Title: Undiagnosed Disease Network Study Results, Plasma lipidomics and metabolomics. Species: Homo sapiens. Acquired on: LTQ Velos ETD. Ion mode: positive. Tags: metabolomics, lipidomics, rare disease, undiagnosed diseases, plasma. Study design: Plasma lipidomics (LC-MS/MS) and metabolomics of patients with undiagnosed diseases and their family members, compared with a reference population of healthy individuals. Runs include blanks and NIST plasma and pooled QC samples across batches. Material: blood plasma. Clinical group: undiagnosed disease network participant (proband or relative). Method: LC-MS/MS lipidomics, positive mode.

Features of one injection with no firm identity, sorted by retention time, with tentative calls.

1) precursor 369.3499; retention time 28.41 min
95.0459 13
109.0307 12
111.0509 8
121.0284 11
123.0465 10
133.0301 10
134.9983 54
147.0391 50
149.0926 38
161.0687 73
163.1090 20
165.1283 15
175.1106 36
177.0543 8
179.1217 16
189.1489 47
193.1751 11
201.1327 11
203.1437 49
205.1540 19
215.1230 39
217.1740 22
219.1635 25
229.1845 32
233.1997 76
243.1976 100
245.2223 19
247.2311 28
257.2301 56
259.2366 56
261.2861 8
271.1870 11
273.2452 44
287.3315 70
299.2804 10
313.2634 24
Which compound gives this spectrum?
Ion formula C27H45+; adduct and structure open. This scan alone may not settle the call. Some main peaks are unassigned, so the spectrum may be mixed.

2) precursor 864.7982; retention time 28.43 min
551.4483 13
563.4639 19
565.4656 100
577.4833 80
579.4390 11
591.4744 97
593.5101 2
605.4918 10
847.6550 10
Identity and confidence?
Ion formula C54H106NO6+; adduct and structure open. This scan alone may not settle the call. Some main peaks are unassigned, so the spectrum may be mixed.

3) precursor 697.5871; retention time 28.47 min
95.0853 1
109.1010 2
123.1165 1
135.1168 2
147.1168 4
149.1325 2
161.1324 4 C12H17+
175.1479 2
243.2109 1
257.2253 1
259.2422 1
329.2448 90 C20H34NaO2+
369.3517 10 C27H45+
697.5895 100 precursor
Best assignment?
Ion C47H78NaO2+, likely [M+Na]+ of C47H78O2; structure open. (p = 0.95)

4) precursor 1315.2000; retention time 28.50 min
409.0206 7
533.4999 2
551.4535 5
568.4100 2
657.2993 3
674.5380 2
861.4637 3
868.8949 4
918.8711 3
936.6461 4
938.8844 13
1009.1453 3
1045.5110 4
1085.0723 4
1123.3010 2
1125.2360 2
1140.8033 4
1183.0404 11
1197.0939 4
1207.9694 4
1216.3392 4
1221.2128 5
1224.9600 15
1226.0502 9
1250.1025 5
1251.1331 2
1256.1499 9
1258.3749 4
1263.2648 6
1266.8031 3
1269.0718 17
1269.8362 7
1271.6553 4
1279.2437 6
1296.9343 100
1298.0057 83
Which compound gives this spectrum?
Ion formula probably C90H156NO4+. This ion alone may not settle the call. Some main peaks are unassigned, so the spectrum may be mixed.

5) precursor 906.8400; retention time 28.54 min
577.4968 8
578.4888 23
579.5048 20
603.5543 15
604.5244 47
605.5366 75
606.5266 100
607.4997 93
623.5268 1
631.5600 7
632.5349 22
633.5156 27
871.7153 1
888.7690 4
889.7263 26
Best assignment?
Ion formula probably C57H110NO6+. The selected precursor is its M+2 isotope peak.

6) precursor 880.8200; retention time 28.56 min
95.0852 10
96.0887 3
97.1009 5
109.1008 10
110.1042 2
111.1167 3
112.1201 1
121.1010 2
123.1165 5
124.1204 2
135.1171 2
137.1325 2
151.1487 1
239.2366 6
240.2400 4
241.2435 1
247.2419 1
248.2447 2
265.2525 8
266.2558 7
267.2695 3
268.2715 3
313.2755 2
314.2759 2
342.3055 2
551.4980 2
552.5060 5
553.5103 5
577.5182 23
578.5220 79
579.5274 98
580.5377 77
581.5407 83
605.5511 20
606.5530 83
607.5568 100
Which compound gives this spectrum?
Ion formula C55H108NO6+; adduct and structure open. The selected precursor is its M+2 isotope peak.

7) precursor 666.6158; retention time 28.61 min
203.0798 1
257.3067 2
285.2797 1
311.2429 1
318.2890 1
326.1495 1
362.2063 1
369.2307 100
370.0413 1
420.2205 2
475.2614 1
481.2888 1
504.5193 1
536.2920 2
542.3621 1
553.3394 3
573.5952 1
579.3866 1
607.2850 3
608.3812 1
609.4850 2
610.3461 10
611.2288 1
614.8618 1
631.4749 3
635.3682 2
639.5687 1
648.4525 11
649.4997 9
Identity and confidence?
Ion formula C45H80NO2+; adduct and structure open. This scan alone may not settle the call. Some main peaks are unassigned, so the spectrum may be mixed.

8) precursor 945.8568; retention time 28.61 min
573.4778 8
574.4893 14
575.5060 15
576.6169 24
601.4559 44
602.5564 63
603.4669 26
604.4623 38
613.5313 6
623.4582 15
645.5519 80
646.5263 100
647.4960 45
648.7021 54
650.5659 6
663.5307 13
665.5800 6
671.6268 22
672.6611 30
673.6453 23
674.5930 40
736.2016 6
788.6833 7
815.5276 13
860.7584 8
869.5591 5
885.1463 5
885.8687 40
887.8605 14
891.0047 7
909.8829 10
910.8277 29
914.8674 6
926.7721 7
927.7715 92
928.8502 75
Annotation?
Ion formula probably C59H113N2O6+. This ion alone may not settle the call.

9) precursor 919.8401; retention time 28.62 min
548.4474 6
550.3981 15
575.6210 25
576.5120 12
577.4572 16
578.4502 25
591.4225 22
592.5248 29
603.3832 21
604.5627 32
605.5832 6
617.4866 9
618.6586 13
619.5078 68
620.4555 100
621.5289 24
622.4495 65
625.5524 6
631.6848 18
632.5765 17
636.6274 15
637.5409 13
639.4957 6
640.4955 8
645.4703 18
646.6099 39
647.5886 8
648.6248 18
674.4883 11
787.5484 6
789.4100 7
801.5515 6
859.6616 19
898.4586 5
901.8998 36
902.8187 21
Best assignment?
Ion formula probably C57H111N2O6+. This ion alone may not settle the call.

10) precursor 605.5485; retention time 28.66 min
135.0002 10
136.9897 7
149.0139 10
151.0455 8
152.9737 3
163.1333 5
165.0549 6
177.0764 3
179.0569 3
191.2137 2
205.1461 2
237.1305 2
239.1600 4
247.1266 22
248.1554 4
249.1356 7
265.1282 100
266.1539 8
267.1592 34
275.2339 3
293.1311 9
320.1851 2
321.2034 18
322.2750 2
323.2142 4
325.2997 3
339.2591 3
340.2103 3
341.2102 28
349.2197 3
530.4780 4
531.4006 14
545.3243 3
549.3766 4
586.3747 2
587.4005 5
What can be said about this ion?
Ion formula C39H73O4+; adduct and structure open. This scan alone may not settle the call.

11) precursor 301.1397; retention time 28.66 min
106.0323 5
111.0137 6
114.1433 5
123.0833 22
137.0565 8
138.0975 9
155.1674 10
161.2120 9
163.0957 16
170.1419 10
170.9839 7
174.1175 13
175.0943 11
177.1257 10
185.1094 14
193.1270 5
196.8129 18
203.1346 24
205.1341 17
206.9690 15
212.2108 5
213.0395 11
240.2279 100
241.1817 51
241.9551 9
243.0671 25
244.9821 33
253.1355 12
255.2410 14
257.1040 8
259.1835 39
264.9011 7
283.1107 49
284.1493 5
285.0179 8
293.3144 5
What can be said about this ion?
Ion formula probably C16H22NaO4+. This scan alone may not settle the call.

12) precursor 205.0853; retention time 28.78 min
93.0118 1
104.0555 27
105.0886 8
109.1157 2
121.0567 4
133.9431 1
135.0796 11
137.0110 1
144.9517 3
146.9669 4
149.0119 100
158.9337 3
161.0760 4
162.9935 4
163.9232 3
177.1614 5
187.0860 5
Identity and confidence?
Ion formula C12H13O3+; adduct and structure open. This scan alone may not settle the call. Some main peaks are unassigned, so the spectrum may be mixed.

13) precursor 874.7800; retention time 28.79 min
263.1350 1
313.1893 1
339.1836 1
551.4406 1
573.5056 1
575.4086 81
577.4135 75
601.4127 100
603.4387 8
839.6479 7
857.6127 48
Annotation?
Ion formula probably C55H104NO6+. This scan alone may not settle the call. Some main peaks are unassigned, so the spectrum may be mixed.

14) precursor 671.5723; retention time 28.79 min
95.0851 3
107.0855 1
109.1009 3
111.1174 1
121.1010 2
123.1167 3
133.1004 1
135.1168 4
137.1317 1
147.1167 6 C11H15+
149.1322 4
151.1482 1
161.1324 8 C12H17+
175.1480 3
189.1638 2
201.1637 2
203.1783 2
215.1790 2
217.1943 1
219.2117 1
243.2104 3
247.2441 1
257.2265 1
259.2435 1
287.2728 1
303.2290 100 C18H32NaO2+
369.3514 17 C27H45+
671.5732 95 precursor
Which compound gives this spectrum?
A weak lead: CE 18:2, C45H76O2, [M+Na]+. (p = 0.58)

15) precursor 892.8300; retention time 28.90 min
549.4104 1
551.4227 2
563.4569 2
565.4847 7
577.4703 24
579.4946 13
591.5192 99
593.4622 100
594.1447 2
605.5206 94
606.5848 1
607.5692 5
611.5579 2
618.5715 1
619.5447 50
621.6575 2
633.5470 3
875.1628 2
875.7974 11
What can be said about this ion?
Ion formula probably C56H110NO6+. Some main peaks are unassigned, so the spectrum may be mixed.

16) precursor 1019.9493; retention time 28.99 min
95.0852 11 C7H11+
107.0857 5 C8H11+
109.1010 10 C8H13+
119.0856 5 C9H11+
121.1011 6 C9H13+
123.1165 7 C9H15+
133.1015 4 C10H13+
135.1168 11 C10H15+
137.1322 3 C10H17+
147.1167 14 C11H15+
149.1325 9 C11H17+
161.1325 13 C12H17+
163.1480 4 C12H19+
165.1631 3 C12H21+
175.1481 8 C13H19+
189.1632 4 C14H21+
201.1637 3 C15H21+
203.1801 5 C15H23+
215.1789 4 C16H23+
219.2107 4 C16H27+
243.2095 4
247.2429 5
259.2422 3 C19H31+
273.2570 4 C20H33+
287.2737 4 C21H35+
369.3516 37 C27H45+
649.5918 5 C45H77O2+
651.6124 3
689.6216 9 C48H81O2+
697.6609 6
703.6461 4
731.6707 5 C51H87O2+
737.6957 10 C54H89+
743.6744 5
757.6882 5
1019.9505 100 precursor
What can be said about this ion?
Ion C72H123O2+, likely [M+H]+ of C72H122O2; structure open. This scan alone may not settle the call. (p = 0.71).
Possible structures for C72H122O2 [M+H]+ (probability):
  CC(C)CCCC(C)C1CCC2C3CC=C4CC(CCCCCCCCC=CCCCCCCCC(=O)OC5CCC6(C)C(=CCC7C6CCC6(C)C(C(C)CCCC(C)C)CCC76)C5)CCC4(C)C3CCC12C, p=0.25
  none of these, p=0.75
